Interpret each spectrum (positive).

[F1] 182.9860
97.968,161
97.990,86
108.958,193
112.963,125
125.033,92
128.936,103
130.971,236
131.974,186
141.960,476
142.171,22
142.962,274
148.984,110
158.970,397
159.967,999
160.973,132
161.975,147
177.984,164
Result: Reads as inorganic or metal-containing ion. This scan alone may not settle the call. Elutes at 48 s.

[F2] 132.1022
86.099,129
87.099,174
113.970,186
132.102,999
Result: Ion formula probably C6H14NO2+. Elutes at 49 s.

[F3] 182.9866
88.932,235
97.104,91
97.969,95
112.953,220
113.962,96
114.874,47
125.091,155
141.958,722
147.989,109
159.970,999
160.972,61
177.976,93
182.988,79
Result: Reads as inorganic or metal-containing ion. Elutes at 49 s.

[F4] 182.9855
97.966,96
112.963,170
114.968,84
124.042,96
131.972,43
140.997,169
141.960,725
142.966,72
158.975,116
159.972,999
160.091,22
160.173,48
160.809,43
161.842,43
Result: Reads as inorganic or metal-containing ion. Elutes at 51 s.

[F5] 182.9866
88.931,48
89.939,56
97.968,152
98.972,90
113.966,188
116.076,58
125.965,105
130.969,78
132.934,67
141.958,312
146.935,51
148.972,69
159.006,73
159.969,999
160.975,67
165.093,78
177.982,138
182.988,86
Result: Reads as inorganic or metal-containing ion. Elutes at 66 s.

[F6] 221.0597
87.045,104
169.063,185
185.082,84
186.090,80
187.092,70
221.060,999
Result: C10H10ClN4+; most likely C10H9ClN4 as [M+H]+. No structure assigned. This scan alone may not settle the call. Elutes at 67 s.
Assigned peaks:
185.082: C10H9N4+
221.060: precursor

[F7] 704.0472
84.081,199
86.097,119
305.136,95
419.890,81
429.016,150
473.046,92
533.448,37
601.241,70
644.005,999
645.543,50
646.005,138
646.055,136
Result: Not annotated. Elutes at 71 s.

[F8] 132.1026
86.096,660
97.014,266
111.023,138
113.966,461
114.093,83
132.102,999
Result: C6H14NO2+; most likely C6H13NO2 as [M+H]+. No structure assigned. Elutes at 72 s.

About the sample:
Species: Homo sapiens
Mass spectrometer: maXis
Preparation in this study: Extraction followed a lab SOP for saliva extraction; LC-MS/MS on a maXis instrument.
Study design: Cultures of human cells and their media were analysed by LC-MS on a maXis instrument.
Material: cell culture
Method: maXis
Data set: Human cell cultures
Repository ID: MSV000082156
